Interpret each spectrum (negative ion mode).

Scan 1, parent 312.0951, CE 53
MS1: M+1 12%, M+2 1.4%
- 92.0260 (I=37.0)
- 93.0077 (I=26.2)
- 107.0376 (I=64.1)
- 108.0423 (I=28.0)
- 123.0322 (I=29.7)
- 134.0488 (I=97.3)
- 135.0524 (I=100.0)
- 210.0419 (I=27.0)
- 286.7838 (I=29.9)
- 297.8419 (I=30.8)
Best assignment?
Tentatively Adenosine, Nc1ncnc2c1ncn2C1OC(CO)C(O)C1O or a related isomer (C10H13N5O4, [M+HCOO]-). (p = 0.65). Elutes at 4.4 min.
Annotated peaks: 134.0488: C7H6N2O-•; 123.0322: C4H3N4O-; 107.0376: C6H5NO-•; 92.0260: C4H2N3-
Possible structures for C10H13N5O4 [M+HCOO]- (probability): 0.47 Adenosine, Nc1ncnc2c1ncn2C1OC(CO)C(O)C1O; 0.04 5-[(6-aminopurin-9-yl)methyl]oxolane-2,3,4-triol, Nc1ncnc2c1ncn2CC1OC(O)C(O)C1O; 0.49 other

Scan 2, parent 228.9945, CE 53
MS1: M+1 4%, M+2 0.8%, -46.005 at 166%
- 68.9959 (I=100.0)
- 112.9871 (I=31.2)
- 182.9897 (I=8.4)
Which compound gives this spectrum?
Ion formula probably C4H3F6O4-. (p = 0.84). Elutes at 4.3 min.
Annotated peaks: 182.9897: C3HF6O2- (loss of CH2O2); 68.9959: CF3-

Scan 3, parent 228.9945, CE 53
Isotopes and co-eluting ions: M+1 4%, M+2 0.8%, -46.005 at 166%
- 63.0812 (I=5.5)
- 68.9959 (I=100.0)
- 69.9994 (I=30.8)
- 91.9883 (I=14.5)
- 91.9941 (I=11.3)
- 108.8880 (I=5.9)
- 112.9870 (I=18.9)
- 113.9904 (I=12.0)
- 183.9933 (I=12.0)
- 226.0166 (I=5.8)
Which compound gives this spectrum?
Composition C4H3F6O4-; not identified further. Class: Organooxygen compounds. This scan alone may not settle the call. (p = 0.97). Elutes at 4.3 min.
Annotated peaks: 68.9959: CF3-

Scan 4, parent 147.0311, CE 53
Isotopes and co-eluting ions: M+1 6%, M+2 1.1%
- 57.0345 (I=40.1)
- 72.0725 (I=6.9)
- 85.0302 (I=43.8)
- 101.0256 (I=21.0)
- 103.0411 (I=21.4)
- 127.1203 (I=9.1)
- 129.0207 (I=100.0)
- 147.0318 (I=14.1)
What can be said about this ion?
Losses from the precursor: H2O to 129.0207, CO2 to 103.0411, CH2O2 to 101.0256. Fragments with one fitting formula: 57.0345 C3H5O-. Formula: undetermined. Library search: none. Elutes at 4.4 min.

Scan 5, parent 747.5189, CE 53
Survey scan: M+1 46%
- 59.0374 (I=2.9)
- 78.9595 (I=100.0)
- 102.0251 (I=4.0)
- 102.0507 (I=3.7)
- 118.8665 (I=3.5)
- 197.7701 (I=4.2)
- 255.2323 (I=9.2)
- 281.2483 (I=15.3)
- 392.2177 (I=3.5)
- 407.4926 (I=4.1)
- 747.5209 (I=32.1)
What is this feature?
Likely the lipid PA 36:1 (C39H75O8P, [M+HCOO]-). This scan alone may not settle the call. (p = 0.75). Elutes at 4.4 min.
Annotated peaks: 747.5209: precursor; 281.2483: C18H33O2-; 255.2323: C16H31O2-; 78.9595: O3P-

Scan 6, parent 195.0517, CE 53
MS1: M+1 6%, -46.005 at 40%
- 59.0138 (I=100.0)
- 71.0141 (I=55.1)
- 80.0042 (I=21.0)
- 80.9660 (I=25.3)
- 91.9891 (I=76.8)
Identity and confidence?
Fragments with one fitting formula: 71.0141 C3H3O2-, 59.0138 C2H3O2-. Formula: undetermined. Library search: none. Elutes at 4.2 min.

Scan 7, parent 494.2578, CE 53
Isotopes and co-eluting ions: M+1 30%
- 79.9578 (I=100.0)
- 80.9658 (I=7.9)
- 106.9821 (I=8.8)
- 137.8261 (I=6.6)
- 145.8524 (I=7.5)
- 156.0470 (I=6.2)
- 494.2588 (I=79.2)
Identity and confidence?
Ion C26H40NO6S-, likely [M-H]- of C26H41NO6S; structure open. Class: Steroids and steroid derivatives. (p = 0.86). Elutes at 4.2 min.
Annotated peaks: 494.2588: precursor; 80.9658: HO3S-
Possible structures for C26H41NO6S [M-H]- (probability): 0.06 CC(=CCC(=O)NCCS(=O)(=O)O)C1CCC2C3C(O)CC4CC(=O)CCC4(C)C3CCC12C; 0.04 CC(CCC(=O)NCCS(=O)(=O)O)C1CCC2C3C=CC4CC(=O)CCC4(C)C3CC(O)C12C (in silico); 0.90 other

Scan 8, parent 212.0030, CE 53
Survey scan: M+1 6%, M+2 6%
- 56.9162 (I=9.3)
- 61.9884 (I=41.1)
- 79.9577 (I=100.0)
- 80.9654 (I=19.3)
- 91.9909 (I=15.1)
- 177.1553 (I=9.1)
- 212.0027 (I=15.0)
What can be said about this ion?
Reads as inorganic or metal-containing ion. (p = 0.80). Elutes at 4.2 min.

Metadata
Organism or sample type: Mus musculus
MS platform: Thermo Q Exactive Orbitrap
Material: duodenum intestinal content
Dose: 3 µg per mouse
Time: 4 h after injection
Treatment: intracerebroventricular leptin
Sample metadata: treatment group: Leptin; sample source: Intestinal content
Data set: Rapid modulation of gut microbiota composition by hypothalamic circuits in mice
